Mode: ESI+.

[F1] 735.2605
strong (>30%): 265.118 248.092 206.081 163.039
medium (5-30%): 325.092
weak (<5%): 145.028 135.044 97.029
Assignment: Tentative formulas, best first: C34H43N2O16+, score 0.50. Under C34H43N2O16+: assigned ions: 325.092 C15H17O8+, 265.118 C13H17N2O4+, 248.092 C13H14NO4+, 206.081 C11H12NO3+, 163.039 C9H7O3+, 145.028 C9H5O2+, 135.044 C8H7O2+, 97.029 C5H5O2+. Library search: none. Collision energy 27.5.

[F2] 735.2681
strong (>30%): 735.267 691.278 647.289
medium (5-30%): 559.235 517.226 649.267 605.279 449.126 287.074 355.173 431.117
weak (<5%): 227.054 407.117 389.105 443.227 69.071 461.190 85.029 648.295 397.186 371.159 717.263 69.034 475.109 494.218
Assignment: Losses from the precursor: CO2 to 691.278, C3H2O3 to 649.267, C6H8O6 to 559.235. No confident formula. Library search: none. Collision energy 27.5.

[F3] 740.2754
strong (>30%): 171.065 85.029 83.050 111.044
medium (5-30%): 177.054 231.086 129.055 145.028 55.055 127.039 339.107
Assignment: Likely formula C34H42O17 ([M+NH4]+, ion C34H46NO17+). Collision energy 27.5.
Peaks: 339.107 C16H19O8+; 231.086 C10H15O6+; 177.054 C10H9O3+; 171.065 C8H11O4+; 145.028 C9H5O2+; 129.055 C6H9O3+; 127.039 C6H7O3+; 111.044 C6H7O2+; 85.029 C4H5O2+; 83.050 C5H7O+; 55.055 C4H7+

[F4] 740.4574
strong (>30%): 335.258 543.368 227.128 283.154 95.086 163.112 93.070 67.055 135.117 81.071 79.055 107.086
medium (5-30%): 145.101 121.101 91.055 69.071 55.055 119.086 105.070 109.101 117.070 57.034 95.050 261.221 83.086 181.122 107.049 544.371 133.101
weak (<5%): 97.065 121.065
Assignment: Ion formula probably C39H66NO12+. Collision energy 27.5.
Peaks: 543.368 C33H51O6+; 335.258 C21H35O3+; 283.154 C15H23O5+; 261.221 C18H29O+; 227.128 C12H19O4+; 181.122 C11H17O2+; 163.112 C11H15O+; 145.101 C11H13+; 135.117 C10H15+; 133.101 C10H13+; 121.101 C9H13+; 121.065 C8H9O+; 119.086 C9H11+; 117.070 C9H9+; 109.101 C8H13+; 107.086 C8H11+; 107.049 C7H7O+; 105.070 C8H9+; 97.065 C6H9O+; 95.086 C7H11+; 95.050 C6H7O+; 93.070 C7H9+; 91.055 C7H7+; 83.086 C6H11+; 81.071 C6H9+; 79.055 C6H7+; 69.071 C5H9+; 67.055 C5H7+; 57.034 C3H5O+; 55.055 C4H7+

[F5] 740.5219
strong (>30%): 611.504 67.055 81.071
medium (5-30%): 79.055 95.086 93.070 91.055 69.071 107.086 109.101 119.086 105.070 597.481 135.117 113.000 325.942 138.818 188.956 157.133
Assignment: Ion formula probably C41H75NO8P+. Collision energy 27.5.
Peaks: 135.117 C10H15+; 119.086 C9H11+; 113.000 CH6O4P+; 109.101 C8H13+; 107.086 C8H11+; 105.070 C8H9+; 95.086 C7H11+; 93.070 C7H9+; 91.055 C7H7+; 81.071 C6H9+; 79.055 C6H7+; 69.071 C5H9+; 67.055 C5H7+

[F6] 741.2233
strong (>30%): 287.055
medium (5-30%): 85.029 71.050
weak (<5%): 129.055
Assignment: Tentatively CC1OC(Oc2c(-c3ccc(O)cc3)oc3cc(OC4OC(CO)C(O)C(O)C4OC4OC(C)C(O)C(O)C4O)cc(O)c3c2=O)C(O)C(O)C1O or a related isomer (C33H40O19, [M+H]+). Collision energy 27.5.
Peaks: 287.055 C15H11O6+; 129.055 C6H9O3+; 85.029 C4H5O2+; 71.050 C4H7O+
Possible structures for C33H40O19 [M+H]+ (probability): 0.16 Kaempferol-3-Glucoside-2''-Rhamnoside-7-Rhamnoside, CC1OC(Oc2cc(O)c3c(=O)c(OC4OC(CO)C(O)C(O)C4OC4OC(C)C(O)C(O)C4O)c(-c4ccc(O)cc4)oc3c2)C(O)C(O)C1O; 0.10 CC1OC(Oc2cc(O)c3c(=O)c(OC4OC(C)C(O)C(O)C4OC4OC(CO)C(O)C(O)C4O)c(-c4ccc(O)cc4)oc3c2)C(O)C(O)C1O; 0.09 CC1OC(Oc2c(-c3ccc(O)cc3)oc3cc(OC4OC(CO)C(O)C(O)C4OC4OC(C)C(O)C(O)C4O)cc(O)c3c2=O)C(O)C(O)C1O; 0.08 CC1OC(Oc2cc(O)c3c(=O)c(OC4OC(C)C(OC5OC(CO)C(O)C(O)C5O)C(O)C4O)c(-c4ccc(O)cc4)oc3c2)C(O)C(O)C1O; 0.57 not listed

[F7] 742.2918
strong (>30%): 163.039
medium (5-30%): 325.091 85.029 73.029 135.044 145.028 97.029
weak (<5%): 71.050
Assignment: Likely formula C34H44O17 ([M+NH4]+, ion C34H48NO17+). Collision energy 27.5.
Peaks: 325.091 C15H17O8+; 163.039 C9H7O3+; 145.028 C9H5O2+; 135.044 C8H7O2+; 97.029 C5H5O2+; 85.029 C4H5O2+; 73.029 C3H5O2+; 71.050 C4H7O+

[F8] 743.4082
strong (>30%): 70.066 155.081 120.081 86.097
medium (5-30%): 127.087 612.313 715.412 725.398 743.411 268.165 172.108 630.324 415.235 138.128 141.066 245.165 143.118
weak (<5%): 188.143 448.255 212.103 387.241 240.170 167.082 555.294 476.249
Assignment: Ion formula probably C36H55N8O9+. Collision energy 27.5.
Peaks: 743.411 C36H55N8O9+ precursor; 725.398 C36H53N8O8+ (loss of H2O); 630.324 C30H44N7O8+; 612.313 C30H42N7O7+; 555.294 C28H39N6O6+; 245.165 C15H21N2O+; 240.170 C12H22N3O2+; 212.103 C9H14N3O3+; 188.143 C13H18N+; 172.108 C7H14N3O2+; 167.082 C8H11N2O2+; 155.081 C7H11N2O2+; 143.118 C7H15N2O+; 141.066 C6H9N2O2+; 138.128 C9H16N+; 127.087 C6H11N2O+; 120.081 C8H10N+; 86.097 C5H12N+; 70.066 C4H8N+

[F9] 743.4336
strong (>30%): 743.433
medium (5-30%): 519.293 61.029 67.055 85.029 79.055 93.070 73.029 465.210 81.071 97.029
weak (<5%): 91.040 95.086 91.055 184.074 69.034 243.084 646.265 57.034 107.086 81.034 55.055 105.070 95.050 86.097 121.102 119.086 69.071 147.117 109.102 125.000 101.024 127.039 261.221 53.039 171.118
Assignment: Fragments with one fitting formula: 147.117 C11H15+, 127.039 C6H7O3+, 121.102 C9H13+, 119.086 C9H11+, 109.102 C8H13+, 107.086 C8H11+, 105.070 C8H9+, 101.024 C4H5O3+, 97.029 C5H5O2+, 95.086 C7H11+, 93.070 C7H9+, 91.055 C7H7+, 85.029 C4H5O2+, 81.071 C6H9+, 79.055 C6H7+, 73.029 C3H5O2+. Often a marker: 91.055 (benzyl or tropylium); isomers are possible. No confident formula. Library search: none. Collision energy 27.5.

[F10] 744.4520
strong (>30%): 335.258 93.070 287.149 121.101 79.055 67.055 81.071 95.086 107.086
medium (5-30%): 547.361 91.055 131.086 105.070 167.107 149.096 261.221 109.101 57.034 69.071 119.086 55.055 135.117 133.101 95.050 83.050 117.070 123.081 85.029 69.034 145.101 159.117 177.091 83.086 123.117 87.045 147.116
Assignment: Likely formula C38H62O13 ([M+NH4]+, ion C38H66NO13+). Collision energy 27.5.
Peaks: 335.258 C21H35O3+; 287.149 C14H23O6+; 261.221 C18H29O+; 177.091 C11H13O2+; 167.107 C10H15O2+; 159.117 C12H15+; 149.096 C10H13O+; 147.116 C11H15+; 145.101 C11H13+; 135.117 C10H15+; 133.101 C10H13+; 131.086 C10H11+; 123.117 C9H15+; 123.081 C8H11O+; 121.101 C9H13+; 119.086 C9H11+; 117.070 C9H9+; 109.101 C8H13+; 107.086 C8H11+; 105.070 C8H9+; 95.086 C7H11+; 95.050 C6H7O+; 93.070 C7H9+; 91.055 C7H7+; 87.045 C4H7O2+; 85.029 C4H5O2+; 83.086 C6H11+; 83.050 C5H7O+; 81.071 C6H9+; 79.055 C6H7+; 69.071 C5H9+; 69.034 C4H5O+; 67.055 C5H7+; 57.034 C3H5O+; 55.055 C4H7+

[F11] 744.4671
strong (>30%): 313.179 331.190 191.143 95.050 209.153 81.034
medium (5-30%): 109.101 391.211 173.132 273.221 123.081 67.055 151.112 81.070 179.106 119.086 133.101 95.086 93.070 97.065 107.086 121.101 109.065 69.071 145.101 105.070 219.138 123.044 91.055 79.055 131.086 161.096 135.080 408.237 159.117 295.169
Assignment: Fragments with one fitting formula: 173.132 C13H17+, 159.117 C12H15+, 151.112 C10H15O+, 145.101 C11H13+, 135.080 C9H11O+, 133.101 C10H13+, 131.086 C10H11+, 123.081 C8H11O+, 123.044 C7H7O2+, 121.101 C9H13+, 119.086 C9H11+, 109.101 C8H13+, 109.065 C7H9O+, 107.086 C8H11+, 105.070 C8H9+, 97.065 C6H9O+, 95.086 C7H11+, 95.050 C6H7O+, 93.070 C7H9+, 91.055 C7H7+, 81.070 C6H9+, 81.034 C5H5O+, 79.055 C6H7+. Tentative formulas, best first: C35H71NO13P+, score 0.16; C42H66NO10+, score 0.14. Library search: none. Collision energy 27.5.

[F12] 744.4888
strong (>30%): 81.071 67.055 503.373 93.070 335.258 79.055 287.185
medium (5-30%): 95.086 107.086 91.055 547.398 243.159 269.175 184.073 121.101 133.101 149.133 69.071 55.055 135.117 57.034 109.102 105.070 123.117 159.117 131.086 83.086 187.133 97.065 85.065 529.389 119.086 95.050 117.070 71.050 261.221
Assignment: Fragments with one fitting formula: 159.117 C12H15+, 149.133 C11H17+, 135.117 C10H15+, 133.101 C10H13+, 131.086 C10H11+, 123.117 C9H15+, 121.101 C9H13+, 119.086 C9H11+, 117.070 C9H9+, 109.102 C8H13+, 107.086 C8H11+, 105.070 C8H9+, 97.065 C6H9O+, 95.086 C7H11+, 95.050 C6H7O+, 93.070 C7H9+, 91.055 C7H7+, 85.065 C5H9O+, 83.086 C6H11+, 81.071 C6H9+, 79.055 C6H7+. Often a marker: 91.055 (benzyl or tropylium); isomers are possible. No confident formula. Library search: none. Collision energy 27.5.

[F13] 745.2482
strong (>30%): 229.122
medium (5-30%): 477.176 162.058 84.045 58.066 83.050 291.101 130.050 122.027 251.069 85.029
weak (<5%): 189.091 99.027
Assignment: Fragments with one fitting formula: 130.050 C5H8NO3+, 84.045 C4H6NO+, 83.050 C5H7O+. No confident formula. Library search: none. Collision energy 27.5.

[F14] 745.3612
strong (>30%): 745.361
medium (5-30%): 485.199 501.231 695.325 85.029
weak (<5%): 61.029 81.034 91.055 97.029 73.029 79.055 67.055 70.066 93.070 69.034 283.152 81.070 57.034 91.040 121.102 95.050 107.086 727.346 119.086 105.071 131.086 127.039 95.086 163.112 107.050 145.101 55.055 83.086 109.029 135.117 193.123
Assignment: Fragments with one fitting formula: 163.112 C11H15O+, 145.101 C11H13+, 135.117 C10H15+, 131.086 C10H11+, 127.039 C6H7O3+, 121.102 C9H13+, 119.086 C9H11+, 109.029 C6H5O2+, 107.086 C8H11+, 105.071 C8H9+, 97.029 C5H5O2+, 95.086 C7H11+, 95.050 C6H7O+, 93.070 C7H9+, 91.055 C7H7+, 91.040 C3H7O3+, 85.029 C4H5O2+, 83.086 C6H11+, 81.070 C6H9+, 81.034 C5H5O+, 79.055 C6H7+, 73.029 C3H5O2+, 70.066 C4H8N+. Often a marker: 91.055 (benzyl or tropylium), 70.066 (proline immonium); isomers are possible. No confident formula. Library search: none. Collision energy 27.5.

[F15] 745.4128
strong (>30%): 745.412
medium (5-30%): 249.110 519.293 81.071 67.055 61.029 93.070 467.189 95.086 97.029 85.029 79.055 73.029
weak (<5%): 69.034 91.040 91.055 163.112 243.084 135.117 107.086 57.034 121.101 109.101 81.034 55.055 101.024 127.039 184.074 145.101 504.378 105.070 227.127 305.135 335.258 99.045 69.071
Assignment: Likely formula C39H62O12 ([M+Na]+, ion C39H62NaO12+). Collision energy 27.5.
Peaks: 745.412 C39H62NaO12+ precursor; 519.293 C27H44NaO8+; 467.189 C21H32NaO10+; 335.258 C21H35O3+; 249.110 C12H18NaO4+; 243.084 C9H16NaO6+; 227.127 C12H19O4+; 184.074 C9H12O4+•; 163.112 C11H15O+; 145.101 C11H13+; 135.117 C10H15+; 127.039 C6H7O3+; 121.101 C9H13+; 109.101 C8H13+; 107.086 C8H11+; 105.070 C8H9+; 101.024 C4H5O3+; 99.045 C5H7O2+; 97.029 C5H5O2+; 95.086 C7H11+; 93.070 C7H9+; 91.055 C7H7+; 91.040 C3H7O3+; 85.029 C4H5O2+; 81.071 C6H9+; 81.034 C5H5O+; 79.055 C6H7+; 73.029 C3H5O2+; 69.071 C5H9+; 69.034 C4H5O+; 67.055 C5H7+; 61.029 C2H5O2+; 57.034 C3H5O+; 55.055 C4H7+

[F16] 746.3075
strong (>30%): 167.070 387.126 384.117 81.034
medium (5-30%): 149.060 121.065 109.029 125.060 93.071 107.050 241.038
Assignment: Fragments with one fitting formula: 125.060 C7H9O2+, 121.065 C8H9O+, 109.029 C6H5O2+, 107.050 C7H7O+. No confident formula. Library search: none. Collision energy 27.5.

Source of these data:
Source given for the study: Leonurus japonicus
Acquired on: Q Exactive
Data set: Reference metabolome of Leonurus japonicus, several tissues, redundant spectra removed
